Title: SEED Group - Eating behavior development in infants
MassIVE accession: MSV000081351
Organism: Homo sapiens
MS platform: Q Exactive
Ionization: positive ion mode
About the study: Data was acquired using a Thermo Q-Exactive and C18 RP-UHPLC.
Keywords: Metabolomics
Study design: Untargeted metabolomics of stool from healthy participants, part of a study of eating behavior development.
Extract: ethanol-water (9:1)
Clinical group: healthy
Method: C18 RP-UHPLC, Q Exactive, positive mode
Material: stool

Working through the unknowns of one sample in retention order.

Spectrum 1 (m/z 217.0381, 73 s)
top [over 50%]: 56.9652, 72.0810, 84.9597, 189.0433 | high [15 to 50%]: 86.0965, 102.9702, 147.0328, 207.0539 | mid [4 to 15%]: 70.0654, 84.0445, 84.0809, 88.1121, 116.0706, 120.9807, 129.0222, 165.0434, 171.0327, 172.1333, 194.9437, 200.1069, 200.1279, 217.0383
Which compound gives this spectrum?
Reads as calcium adduct ion (CaC7H13O5+). (p = 0.51)

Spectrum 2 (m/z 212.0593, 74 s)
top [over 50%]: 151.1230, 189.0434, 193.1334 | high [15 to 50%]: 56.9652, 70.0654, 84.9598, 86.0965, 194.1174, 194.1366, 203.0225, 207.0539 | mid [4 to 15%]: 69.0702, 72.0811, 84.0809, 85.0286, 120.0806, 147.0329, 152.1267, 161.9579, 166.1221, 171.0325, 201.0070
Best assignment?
Low-mass fragments fit 120.0806 C8H10N+, 86.0965 C5H12N+, 84.0809 C5H10N+, 72.0811 C4H10N+, 70.0654 C4H8N+, 69.0702 C5H9+.

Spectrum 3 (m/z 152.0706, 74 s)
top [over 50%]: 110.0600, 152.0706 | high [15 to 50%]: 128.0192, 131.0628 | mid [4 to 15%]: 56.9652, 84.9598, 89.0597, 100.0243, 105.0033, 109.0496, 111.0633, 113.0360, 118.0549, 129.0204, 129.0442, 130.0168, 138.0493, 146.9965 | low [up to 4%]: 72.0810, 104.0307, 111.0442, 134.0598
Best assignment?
Likely formula C8H9NO2 ([M+H]+, ion C8H10NO2+). (p = 0.78).
Structure candidates for C8H9NO2 [M+H]+, most likely first: Acetaminophen, CC(=O)Nc1ccc(O)cc1 0.27; 1-(5-amino-2-hydroxyphenyl)ethanone, CC(=O)c1cc(N)ccc1O 0.03; not listed 0.70
Peak formulas, by exact mass: 152.0706 = precursor; 110.0600 = C6H8NO+ loss of C2H2O

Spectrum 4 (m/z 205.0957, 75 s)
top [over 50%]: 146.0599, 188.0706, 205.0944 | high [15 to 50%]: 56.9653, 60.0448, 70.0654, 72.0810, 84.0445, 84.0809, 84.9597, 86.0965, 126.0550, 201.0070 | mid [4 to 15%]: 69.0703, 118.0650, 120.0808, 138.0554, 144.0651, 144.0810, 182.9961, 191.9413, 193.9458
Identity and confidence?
Low-mass fragments fit 144.0810 C10H10N+, 144.0651 C6H10NO3+, 138.0554 C7H8NO2+, 126.0550 C6H8NO2+, 120.0808 C8H10N+, 118.0650 C8H8N+, 86.0965 C5H12N+, 84.0809 C5H10N+, 84.0445 C4H6NO+, 72.0810 C4H10N+, 70.0654 C4H8N+, 69.0703 C5H9+, 60.0448 C2H6NO+.

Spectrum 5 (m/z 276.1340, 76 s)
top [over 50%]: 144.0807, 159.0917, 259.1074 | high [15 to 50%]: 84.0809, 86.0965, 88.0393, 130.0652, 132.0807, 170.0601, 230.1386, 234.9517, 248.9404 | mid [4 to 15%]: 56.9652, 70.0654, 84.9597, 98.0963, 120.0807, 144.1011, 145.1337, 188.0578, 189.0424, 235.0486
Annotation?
[M+H]+ of C14H17N3O3; a weak lead is tryptophylalanine, CC(NC(=O)C(N)Cc1c[nH]c2ccccc12)C(=O)O or something close to it. Class: Carboxylic acids and derivatives. This scan alone may not settle the call. (p = 0.59).
Structure candidates for C14H17N3O3 [M+H]+, most likely first: tryptophylalanine, CC(NC(=O)C(N)Cc1c[nH]c2ccccc12)C(=O)O 0.59; Alanyl-tryptophan, CC(N)C(=O)NC(Cc1c[nH]c2ccccc12)C(=O)O 0.04; not listed 0.37
Peak formulas, by exact mass: 259.1074 = C14H15N2O3+ loss of NH3; 170.0601 = C11H8NO+; 159.0917 = C10H11N2+; 144.1011 = C7H14NO2+; 144.0807 = C10H10N+; 132.0807 = C9H10N+; 130.0652 = C9H8N+; 120.0807 = C8H10N+; 98.0963 = C6H12N+; 88.0393 = C3H6NO2+; 86.0965 = C5H12N+; 84.0809 = C5H10N+; 70.0654 = C4H8N+

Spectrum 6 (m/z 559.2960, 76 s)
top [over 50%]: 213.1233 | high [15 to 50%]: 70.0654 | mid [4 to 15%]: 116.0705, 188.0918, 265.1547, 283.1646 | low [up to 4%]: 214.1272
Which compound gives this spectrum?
Low-mass fragments fit 116.0705 C5H10NO2+, 70.0654 C4H8N+.

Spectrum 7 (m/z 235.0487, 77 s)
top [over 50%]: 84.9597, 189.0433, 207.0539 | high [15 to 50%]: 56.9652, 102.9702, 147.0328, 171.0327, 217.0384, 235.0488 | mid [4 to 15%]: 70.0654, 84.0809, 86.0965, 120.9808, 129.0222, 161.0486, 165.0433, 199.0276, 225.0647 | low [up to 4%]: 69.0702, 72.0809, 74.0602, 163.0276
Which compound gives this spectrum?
Reads as calcium adduct ion (CaC7H15O6+). (p = 0.77)

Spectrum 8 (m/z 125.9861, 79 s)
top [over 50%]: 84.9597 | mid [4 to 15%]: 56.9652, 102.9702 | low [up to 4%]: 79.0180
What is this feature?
Reads as calcium adduct ion (CaC3H4NO2+). (p = 0.65)

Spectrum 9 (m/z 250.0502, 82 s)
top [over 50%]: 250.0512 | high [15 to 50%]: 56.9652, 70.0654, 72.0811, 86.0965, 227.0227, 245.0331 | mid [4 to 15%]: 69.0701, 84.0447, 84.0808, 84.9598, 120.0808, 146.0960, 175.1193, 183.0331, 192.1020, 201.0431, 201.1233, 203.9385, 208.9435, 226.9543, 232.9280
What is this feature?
Tentative composition C10H13NNaO3S+. Another ion of the same compound would help confirm this.

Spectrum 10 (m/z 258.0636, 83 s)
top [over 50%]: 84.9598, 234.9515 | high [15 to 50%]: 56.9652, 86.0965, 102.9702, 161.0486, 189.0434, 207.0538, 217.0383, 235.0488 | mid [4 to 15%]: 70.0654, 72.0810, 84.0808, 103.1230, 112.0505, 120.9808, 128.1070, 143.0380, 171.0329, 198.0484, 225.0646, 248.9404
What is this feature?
Reads as calcium adduct ion (CaC9H16NO5+). (p = 0.54)

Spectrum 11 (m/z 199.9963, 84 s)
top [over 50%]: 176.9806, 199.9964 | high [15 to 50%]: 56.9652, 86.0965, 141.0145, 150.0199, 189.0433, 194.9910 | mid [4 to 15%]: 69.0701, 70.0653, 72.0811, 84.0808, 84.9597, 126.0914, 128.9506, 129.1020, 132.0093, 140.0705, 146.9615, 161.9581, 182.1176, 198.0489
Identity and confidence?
Reads as iron adduct ion (FeC2H9N4O2Na+). This scan alone may not settle the call. (p = 0.92)

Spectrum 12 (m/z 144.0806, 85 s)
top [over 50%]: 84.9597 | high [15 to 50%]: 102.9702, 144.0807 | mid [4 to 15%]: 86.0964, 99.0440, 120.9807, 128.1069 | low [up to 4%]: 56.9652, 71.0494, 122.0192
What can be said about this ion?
Tentative composition C10H10N+. Much of the strong signal is not assigned to this ion.

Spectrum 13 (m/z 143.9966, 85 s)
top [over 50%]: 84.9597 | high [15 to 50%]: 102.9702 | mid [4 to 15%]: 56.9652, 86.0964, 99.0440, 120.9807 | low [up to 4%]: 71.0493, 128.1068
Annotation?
Likely inorganic or metal-containing ion. This scan alone may not settle the call. (p = 0.78)

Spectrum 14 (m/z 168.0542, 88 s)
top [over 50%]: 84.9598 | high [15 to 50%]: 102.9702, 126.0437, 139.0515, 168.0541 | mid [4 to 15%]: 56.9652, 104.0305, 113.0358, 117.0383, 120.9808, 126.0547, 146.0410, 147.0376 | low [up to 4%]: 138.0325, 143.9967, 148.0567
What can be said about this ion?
Likely metal adduct ion. (p = 0.57)

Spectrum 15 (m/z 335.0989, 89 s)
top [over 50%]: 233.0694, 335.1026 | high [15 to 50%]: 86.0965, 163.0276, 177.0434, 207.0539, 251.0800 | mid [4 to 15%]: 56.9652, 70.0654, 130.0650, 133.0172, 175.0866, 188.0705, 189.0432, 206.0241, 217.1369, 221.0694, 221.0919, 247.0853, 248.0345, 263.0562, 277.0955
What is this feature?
Likely metal adduct ion. (p = 0.61)

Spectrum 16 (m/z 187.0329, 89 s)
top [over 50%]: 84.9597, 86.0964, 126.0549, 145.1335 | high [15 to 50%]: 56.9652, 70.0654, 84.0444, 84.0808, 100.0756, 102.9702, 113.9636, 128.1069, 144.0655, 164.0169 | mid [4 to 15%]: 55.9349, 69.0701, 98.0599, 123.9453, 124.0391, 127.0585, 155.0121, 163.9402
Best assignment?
Unknown.

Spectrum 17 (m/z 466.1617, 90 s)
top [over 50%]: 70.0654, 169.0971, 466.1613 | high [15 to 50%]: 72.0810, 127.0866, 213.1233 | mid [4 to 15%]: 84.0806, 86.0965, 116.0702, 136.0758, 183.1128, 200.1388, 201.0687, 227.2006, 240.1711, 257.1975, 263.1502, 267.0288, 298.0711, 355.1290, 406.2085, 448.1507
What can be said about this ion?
Neutral losses: H2O to 448.1507. Low-mass fragments fit 169.0971 C8H13N2O2+, 136.0758 C8H10NO+, 127.0866 C6H11N2O+, 116.0702 C5H10NO2+, 86.0965 C5H12N+, 84.0806 C5H10N+, 72.0810 C4H10N+, 70.0654 C4H8N+. Formula candidates: C19H29N3NaO7S+, score 0.28.

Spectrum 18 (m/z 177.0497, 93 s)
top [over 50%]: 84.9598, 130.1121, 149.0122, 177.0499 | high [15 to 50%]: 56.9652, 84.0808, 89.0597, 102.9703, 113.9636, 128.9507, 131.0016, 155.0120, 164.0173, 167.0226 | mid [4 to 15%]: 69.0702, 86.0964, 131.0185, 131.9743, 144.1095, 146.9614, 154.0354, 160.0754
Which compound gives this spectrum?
Unknown.

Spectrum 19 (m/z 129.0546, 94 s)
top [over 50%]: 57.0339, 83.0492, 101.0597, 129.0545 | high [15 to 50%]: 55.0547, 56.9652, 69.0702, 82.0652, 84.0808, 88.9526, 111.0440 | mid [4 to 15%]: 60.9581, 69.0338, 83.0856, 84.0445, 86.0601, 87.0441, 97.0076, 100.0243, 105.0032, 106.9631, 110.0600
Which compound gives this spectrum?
Neutral losses: H2O to 111.0440, CO to 101.0597, CH2O2 to 83.0492, C2H2O3 to 55.0547. Low-mass fragments fit 111.0440 C6H7O2+, 101.0597 C5H9O2+, 87.0441 C4H7O2+, 84.0445 C4H6NO+, 83.0492 C5H7O+, 69.0702 C5H9+, 69.0338 C4H5O+, 57.0339 C3H5O+, 55.0547 C4H7+.

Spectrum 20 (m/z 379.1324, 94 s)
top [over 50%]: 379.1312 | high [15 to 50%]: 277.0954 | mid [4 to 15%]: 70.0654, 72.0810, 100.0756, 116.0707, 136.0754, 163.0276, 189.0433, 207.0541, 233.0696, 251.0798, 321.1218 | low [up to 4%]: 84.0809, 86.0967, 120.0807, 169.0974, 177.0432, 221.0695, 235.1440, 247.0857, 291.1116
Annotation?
Low-mass fragments fit 169.0974 C8H13N2O2+, 120.0807 C8H10N+, 116.0707 C5H10NO2+, 100.0756 C5H10NO+, 86.0967 C5H12N+, 84.0809 C5H10N+, 72.0810 C4H10N+, 70.0654 C4H8N+.

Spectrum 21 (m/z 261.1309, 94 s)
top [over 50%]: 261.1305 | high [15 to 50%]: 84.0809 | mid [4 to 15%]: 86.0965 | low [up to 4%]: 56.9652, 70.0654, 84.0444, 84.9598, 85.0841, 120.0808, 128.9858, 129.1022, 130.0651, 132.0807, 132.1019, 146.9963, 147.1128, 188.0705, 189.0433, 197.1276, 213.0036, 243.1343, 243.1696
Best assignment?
Low-mass fragments fit 132.1019 C6H14NO2+, 132.0807 C9H10N+, 129.1022 C6H13N2O+, 120.0808 C8H10N+, 86.0965 C5H12N+, 84.0809 C5H10N+, 84.0444 C4H6NO+, 70.0654 C4H8N+.

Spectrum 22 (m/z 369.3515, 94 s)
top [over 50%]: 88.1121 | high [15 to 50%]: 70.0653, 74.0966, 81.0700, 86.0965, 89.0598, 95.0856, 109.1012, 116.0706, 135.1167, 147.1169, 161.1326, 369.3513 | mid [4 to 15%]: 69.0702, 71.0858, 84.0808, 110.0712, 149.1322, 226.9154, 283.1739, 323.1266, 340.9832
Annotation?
Low-mass fragments fit 161.1326 C12H17+, 149.1322 C11H17+, 147.1169 C11H15+, 135.1167 C10H15+, 116.0706 C5H10NO2+, 110.0712 C5H8N3+, 109.1012 C8H13+, 95.0856 C7H11+, 89.0598 C4H9O2+, 88.1121 C5H14N+, 86.0965 C5H12N+, 84.0808 C5H10N+, 81.0700 C6H9+, 74.0966 C4H12N+, 71.0858 C5H11+, 70.0653 C4H8N+, 69.0702 C5H9+.
